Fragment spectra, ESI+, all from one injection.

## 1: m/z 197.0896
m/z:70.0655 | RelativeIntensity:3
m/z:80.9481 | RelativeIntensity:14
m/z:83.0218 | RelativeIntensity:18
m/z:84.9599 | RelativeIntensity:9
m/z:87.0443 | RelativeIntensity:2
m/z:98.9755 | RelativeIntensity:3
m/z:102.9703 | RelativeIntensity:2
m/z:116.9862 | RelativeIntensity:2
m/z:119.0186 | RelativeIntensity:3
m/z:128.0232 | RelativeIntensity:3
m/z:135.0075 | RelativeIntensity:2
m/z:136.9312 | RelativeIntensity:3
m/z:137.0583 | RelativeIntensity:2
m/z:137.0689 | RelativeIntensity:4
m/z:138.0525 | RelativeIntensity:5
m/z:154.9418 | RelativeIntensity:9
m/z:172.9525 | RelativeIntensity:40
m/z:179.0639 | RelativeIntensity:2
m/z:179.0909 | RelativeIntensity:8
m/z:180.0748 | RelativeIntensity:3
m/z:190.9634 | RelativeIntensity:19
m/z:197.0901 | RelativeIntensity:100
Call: Best ion formula, uncertain: C7H14N2NaO3+. The call may need more than this one scan. Retention 0.3 min.

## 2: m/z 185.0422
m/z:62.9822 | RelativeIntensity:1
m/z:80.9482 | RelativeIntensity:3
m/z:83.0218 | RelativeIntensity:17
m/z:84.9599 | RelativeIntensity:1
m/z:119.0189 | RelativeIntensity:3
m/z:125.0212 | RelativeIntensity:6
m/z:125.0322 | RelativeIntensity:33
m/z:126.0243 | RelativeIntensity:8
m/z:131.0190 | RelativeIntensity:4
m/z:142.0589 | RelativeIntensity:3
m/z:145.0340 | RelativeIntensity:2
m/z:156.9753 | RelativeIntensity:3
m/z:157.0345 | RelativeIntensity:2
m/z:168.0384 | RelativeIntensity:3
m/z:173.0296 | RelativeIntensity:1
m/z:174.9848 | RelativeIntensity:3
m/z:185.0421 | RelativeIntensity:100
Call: Best ion formula, uncertain: C6H10NaO5+. Another ion of the same compound would help confirm this. Retention 0.3 min.

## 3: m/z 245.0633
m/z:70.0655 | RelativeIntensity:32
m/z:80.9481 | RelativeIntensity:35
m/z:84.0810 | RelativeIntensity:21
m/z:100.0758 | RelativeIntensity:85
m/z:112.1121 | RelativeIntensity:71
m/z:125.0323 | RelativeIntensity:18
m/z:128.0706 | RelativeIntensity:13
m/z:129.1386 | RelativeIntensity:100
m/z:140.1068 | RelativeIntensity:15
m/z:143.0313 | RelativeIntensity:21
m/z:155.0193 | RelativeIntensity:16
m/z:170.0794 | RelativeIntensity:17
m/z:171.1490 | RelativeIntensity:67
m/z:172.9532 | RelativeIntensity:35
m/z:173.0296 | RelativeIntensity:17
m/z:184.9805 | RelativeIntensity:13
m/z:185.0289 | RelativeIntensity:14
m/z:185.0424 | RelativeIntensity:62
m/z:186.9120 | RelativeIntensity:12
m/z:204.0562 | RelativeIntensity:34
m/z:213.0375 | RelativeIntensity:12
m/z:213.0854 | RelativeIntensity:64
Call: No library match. Formula: undetermined. Neutral losses: CH4O to 213.0375, C2H4O2 to 185.0424. Fragments with one fitting formula: 70.0655 C4H8N+. Possible markers: 70.0655 (proline immonium). Retention 0.3 min.

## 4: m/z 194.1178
m/z:58.0657 | RelativeIntensity:18 | ion:C3H8N+
m/z:135.0441 | RelativeIntensity:55 | ion:C8H7O2+
m/z:194.1177 | RelativeIntensity:100 | ion:precursor
Call: Ion C11H16NO2+, likely [M]+ of C11H16NO2; structure open. Estimated probability 0.88. Retention 0.0 min.
Structure candidates for C11H16NO2 [M]+, most likely first: (4-carboxyphenyl)methyl-trimethylazanium, C[N+](C)(C)Cc1ccc(C(=O)O)cc1 (52%); (3-carboxyphenyl)methyl-trimethylazanium, C[N+](C)(C)Cc1cccc(C(=O)O)c1 (6%); other (42%)

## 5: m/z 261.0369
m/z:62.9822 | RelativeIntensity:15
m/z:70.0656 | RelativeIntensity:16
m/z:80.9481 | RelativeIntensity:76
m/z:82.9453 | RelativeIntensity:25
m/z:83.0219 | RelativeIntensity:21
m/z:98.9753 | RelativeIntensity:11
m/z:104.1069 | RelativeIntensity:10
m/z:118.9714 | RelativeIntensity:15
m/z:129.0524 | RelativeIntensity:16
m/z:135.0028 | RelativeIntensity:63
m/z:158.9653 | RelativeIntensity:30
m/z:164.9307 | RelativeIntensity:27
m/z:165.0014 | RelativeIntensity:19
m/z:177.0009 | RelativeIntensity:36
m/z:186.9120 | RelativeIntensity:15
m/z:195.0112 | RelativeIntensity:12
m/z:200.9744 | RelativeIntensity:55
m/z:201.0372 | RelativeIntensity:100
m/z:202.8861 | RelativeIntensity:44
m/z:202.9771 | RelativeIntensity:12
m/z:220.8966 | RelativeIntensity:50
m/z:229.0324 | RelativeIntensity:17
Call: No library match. Formula: undetermined. Fragments with one fitting formula: 70.0656 C4H8N+. Possible markers: 70.0656 (proline immonium). Retention 0.3 min.

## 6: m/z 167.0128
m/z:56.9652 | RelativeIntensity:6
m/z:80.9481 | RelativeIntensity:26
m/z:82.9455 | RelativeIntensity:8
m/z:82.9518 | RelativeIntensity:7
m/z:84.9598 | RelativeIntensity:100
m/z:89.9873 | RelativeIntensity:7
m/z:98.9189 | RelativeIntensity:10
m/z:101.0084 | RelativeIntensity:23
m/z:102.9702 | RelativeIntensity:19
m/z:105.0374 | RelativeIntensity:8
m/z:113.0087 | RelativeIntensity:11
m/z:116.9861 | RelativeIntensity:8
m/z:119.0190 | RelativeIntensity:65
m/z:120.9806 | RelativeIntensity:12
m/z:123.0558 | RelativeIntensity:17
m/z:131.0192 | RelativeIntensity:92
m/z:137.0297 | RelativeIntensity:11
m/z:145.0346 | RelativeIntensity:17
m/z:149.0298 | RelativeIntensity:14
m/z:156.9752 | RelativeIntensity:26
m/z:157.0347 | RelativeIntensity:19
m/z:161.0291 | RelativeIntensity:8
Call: Likely metal adduct ion. Estimated probability 0.66. Retention 0.3 min.

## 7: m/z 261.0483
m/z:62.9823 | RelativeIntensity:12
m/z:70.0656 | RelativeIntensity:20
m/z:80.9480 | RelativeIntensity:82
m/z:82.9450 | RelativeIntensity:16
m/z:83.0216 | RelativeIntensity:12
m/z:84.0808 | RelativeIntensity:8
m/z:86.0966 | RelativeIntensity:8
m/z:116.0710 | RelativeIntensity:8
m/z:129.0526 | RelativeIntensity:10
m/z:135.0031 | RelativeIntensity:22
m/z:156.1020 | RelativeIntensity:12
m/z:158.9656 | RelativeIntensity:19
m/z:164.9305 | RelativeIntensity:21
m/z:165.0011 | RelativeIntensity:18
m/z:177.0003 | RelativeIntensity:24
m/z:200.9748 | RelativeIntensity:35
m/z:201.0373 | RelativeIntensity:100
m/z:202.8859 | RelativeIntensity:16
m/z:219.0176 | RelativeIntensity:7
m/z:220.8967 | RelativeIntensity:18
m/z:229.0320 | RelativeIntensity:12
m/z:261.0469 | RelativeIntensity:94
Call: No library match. Formula: undetermined. Fragments with one fitting formula: 70.0656 C4H8N+. Possible markers: 70.0656 (proline immonium). Retention 0.3 min.

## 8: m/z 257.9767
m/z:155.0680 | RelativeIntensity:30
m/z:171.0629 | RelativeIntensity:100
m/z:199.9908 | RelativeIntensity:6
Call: Likely inorganic or metal-containing ion. This scan alone may not settle the call. Estimated probability 0.74. Retention 0.3 min.

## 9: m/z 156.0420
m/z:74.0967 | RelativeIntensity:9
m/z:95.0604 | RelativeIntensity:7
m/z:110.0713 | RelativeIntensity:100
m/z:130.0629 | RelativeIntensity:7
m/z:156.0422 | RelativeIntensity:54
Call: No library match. Formula: undetermined. Retention 0.3 min.

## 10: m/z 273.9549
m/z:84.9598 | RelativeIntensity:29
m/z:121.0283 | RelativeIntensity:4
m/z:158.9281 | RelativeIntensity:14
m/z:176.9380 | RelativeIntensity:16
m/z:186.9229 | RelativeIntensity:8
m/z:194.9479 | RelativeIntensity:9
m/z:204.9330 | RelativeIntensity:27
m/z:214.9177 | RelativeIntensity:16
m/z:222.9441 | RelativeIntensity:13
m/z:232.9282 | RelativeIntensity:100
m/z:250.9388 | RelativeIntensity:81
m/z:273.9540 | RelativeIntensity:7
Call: Likely inorganic or metal-containing ion. Estimated probability 0.80. Retention 0.2 min.

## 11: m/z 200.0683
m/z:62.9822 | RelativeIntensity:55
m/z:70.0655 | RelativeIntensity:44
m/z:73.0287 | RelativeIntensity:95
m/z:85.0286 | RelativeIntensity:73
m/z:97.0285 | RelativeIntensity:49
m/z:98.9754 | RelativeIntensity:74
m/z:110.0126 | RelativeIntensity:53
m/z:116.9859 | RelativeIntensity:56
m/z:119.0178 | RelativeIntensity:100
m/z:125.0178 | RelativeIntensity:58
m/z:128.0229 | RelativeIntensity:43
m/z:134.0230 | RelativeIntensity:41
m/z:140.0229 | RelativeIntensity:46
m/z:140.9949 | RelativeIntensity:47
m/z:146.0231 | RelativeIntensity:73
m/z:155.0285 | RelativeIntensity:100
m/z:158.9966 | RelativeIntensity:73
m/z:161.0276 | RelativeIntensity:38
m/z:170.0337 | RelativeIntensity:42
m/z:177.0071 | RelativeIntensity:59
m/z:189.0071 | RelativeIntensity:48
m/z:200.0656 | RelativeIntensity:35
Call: Best ion formula, uncertain: C7H15KNO3+. Another ion of the same compound would help confirm this. Much of the strong signal is not assigned to this ion. Retention 0.3 min.

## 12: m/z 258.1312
m/z:80.9480 | RelativeIntensity:5
m/z:104.1070 | RelativeIntensity:19 | ion:C5H14NO+
m/z:155.0679 | RelativeIntensity:31 | ion:C6H12NaO3+
m/z:164.9303 | RelativeIntensity:5
m/z:171.0629 | RelativeIntensity:100 | ion:C6H12NaO4+
m/z:200.9745 | RelativeIntensity:7
m/z:258.1314 | RelativeIntensity:49 | ion:precursor
Call: Best ion formula, uncertain: C10H21NNaO5+. Another ion of the same compound would help confirm this. Estimated probability 0.78. Retention 0.3 min.

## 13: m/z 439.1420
m/z:96.9218 | RelativeIntensity:24
m/z:107.9687 | RelativeIntensity:2
m/z:130.0806 | RelativeIntensity:2
m/z:165.1580 | RelativeIntensity:2
m/z:203.0533 | RelativeIntensity:4 | ion:C6H12NaO6+
m/z:277.0895 | RelativeIntensity:23 | ion:C9H18NaO8+
m/z:439.1426 | RelativeIntensity:100 | ion:precursor
Call: Ion C15H28NaO13+, likely [M+Na]+ of C15H28O13; structure open. Estimated probability 0.94. Retention 0.4 min.

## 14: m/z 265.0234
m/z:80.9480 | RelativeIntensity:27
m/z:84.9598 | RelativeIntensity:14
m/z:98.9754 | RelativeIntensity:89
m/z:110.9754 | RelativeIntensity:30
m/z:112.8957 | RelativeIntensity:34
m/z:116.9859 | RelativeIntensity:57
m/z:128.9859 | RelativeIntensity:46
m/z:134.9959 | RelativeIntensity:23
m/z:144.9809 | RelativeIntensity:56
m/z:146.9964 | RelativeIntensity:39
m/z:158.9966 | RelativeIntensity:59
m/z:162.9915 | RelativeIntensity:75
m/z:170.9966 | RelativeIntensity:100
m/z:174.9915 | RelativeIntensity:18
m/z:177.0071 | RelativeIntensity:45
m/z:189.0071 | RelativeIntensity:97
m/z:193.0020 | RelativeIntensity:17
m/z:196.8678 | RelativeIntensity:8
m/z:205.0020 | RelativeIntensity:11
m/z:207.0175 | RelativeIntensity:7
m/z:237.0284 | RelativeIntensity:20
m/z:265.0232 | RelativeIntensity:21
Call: Probably not a sample metabolite as such: calcium adduct ion, CaC7H13O8+. Estimated probability 0.97. Retention 0.3 min.

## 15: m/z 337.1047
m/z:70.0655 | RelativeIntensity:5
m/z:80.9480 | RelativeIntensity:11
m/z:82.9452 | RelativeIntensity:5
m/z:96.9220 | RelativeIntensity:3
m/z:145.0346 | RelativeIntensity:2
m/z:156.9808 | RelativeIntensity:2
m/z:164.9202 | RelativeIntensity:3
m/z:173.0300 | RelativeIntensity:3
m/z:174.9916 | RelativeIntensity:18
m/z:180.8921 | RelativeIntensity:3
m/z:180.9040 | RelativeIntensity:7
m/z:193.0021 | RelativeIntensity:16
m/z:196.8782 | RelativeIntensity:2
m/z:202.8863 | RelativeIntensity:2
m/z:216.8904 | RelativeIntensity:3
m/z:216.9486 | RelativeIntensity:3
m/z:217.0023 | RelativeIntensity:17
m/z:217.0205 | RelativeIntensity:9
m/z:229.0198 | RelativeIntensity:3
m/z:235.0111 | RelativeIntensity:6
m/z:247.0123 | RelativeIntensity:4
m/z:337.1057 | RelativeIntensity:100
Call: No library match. Formula: undetermined. Fragments with one fitting formula: 70.0655 C4H8N+. Possible markers: 70.0655 (proline immonium). Retention 0.3 min.

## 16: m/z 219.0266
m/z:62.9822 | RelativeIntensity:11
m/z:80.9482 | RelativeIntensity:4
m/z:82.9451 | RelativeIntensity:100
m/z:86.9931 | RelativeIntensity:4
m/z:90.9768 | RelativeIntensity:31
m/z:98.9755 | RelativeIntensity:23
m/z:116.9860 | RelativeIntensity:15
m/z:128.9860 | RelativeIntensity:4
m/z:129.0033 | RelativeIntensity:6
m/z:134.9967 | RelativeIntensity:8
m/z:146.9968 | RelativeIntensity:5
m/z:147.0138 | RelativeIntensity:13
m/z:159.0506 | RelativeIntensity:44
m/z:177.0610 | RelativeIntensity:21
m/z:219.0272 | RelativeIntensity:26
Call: Best ion formula, uncertain: C9H8NaO5+. Another ion of the same compound would help confirm this. Much of the strong signal is not assigned to this ion. Retention 0.3 min.

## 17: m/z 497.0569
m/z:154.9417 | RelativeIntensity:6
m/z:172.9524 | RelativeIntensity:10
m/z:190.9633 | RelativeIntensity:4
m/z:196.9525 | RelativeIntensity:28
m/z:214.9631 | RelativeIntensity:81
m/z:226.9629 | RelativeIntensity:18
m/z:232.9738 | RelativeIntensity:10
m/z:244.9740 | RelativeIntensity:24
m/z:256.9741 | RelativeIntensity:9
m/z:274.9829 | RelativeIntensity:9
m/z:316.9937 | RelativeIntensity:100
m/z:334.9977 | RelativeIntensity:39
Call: Likely inorganic or metal-containing ion. Estimated probability 0.80. Retention 0.4 min.

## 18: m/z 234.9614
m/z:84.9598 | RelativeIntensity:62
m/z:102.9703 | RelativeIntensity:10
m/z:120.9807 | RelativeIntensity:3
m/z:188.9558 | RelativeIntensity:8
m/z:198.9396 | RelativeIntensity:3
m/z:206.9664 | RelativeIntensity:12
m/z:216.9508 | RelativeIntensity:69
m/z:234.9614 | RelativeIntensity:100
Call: Likely inorganic or metal-containing ion. Estimated probability 0.80. Retention 0.2 min.

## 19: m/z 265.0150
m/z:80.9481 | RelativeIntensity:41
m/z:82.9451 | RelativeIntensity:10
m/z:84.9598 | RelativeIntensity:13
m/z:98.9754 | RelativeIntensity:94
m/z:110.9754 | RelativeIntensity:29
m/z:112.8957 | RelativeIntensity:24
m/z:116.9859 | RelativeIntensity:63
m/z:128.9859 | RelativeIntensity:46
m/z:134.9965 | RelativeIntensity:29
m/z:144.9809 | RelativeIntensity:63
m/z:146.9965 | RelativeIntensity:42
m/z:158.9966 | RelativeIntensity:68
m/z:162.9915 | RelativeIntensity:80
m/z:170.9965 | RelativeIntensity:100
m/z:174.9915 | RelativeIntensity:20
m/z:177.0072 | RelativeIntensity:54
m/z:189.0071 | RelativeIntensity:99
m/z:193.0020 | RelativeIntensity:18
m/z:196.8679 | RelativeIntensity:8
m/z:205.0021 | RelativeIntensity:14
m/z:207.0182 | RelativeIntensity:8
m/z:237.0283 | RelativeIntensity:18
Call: Probably not a sample metabolite as such: calcium adduct ion, CaC12H10O3Na+. Estimated probability 0.73. Retention 0.3 min.

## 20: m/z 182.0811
m/z:87.0442 | RelativeIntensity:97 | ion:C4H7O2+
m/z:91.0543 | RelativeIntensity:7 | ion:C7H7+ benzyl/tropylium
m/z:96.0444 | RelativeIntensity:100 | ion:C5H6NO+
m/z:119.0492 | RelativeIntensity:21 | ion:C8H7O+
m/z:123.0441 | RelativeIntensity:37 | ion:C7H7O2+
m/z:131.0189 | RelativeIntensity:6
m/z:136.0758 | RelativeIntensity:100 | ion:C8H10NO+ tyrosine immonium
m/z:147.0441 | RelativeIntensity:18 | ion:C9H7O2+
m/z:150.0551 | RelativeIntensity:5 | ion:C8H8NO2+
m/z:154.0350 | RelativeIntensity:8
m/z:164.0705 | RelativeIntensity:5 | ion:C9H10NO2+
m/z:165.0548 | RelativeIntensity:39 | ion:C9H9O3+
m/z:182.0811 | RelativeIntensity:82 | ion:precursor
Call: Likely Tyrosine, NC(Cc1ccc(O)cc1)C(=O)O (C9H11NO3, [M+H]+). Estimated probability 0.89. Retention 0.4 min.
Structure candidates for C9H11NO3 [M+H]+, most likely first: Tyrosine, NC(Cc1ccc(O)cc1)C(=O)O (89%); other (11%)

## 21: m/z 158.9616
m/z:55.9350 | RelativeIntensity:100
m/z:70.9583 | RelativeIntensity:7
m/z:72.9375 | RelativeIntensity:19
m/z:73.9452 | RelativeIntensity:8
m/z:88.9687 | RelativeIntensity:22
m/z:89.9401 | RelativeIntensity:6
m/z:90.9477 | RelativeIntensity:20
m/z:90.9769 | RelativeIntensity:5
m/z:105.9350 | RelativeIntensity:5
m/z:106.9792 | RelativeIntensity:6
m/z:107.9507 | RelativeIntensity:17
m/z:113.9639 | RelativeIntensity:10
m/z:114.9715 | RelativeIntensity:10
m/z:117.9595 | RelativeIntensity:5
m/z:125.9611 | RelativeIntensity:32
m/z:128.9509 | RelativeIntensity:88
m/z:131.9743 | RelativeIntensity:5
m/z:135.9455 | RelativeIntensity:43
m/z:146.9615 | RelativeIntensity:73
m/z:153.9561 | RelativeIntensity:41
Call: Likely inorganic or metal-containing ion. Estimated probability 0.80. Retention 0.1 min.

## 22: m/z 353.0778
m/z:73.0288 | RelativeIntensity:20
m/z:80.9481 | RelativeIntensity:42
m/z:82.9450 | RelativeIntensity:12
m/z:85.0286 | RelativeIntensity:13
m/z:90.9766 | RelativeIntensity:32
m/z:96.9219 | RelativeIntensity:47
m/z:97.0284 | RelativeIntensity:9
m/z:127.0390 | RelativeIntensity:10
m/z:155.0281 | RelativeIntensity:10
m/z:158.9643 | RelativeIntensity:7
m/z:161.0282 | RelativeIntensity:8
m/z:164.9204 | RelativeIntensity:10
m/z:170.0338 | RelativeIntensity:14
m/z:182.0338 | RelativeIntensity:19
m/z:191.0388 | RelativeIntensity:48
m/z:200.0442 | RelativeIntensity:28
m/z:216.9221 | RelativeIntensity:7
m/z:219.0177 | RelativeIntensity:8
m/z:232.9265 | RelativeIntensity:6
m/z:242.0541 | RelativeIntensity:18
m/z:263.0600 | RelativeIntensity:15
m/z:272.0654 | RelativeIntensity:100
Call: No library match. Formula: undetermined. Fragments with one fitting formula: 127.0390 C6H7O3+, 97.0284 C5H5O2+, 85.0286 C4H5O2+, 73.0288 C3H5O2+. Retention 0.2 min.

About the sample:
Organism: Homo sapiens
Instrument: Q Exactive
Clinical group: Staphylococcus aureus device infection
Method: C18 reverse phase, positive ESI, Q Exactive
Treatment: bacteriophage therapy with antibiotics
Extract: ethanol-water (1:1)
Time: day 2
Material: skin swab
Title: Bacteriophage
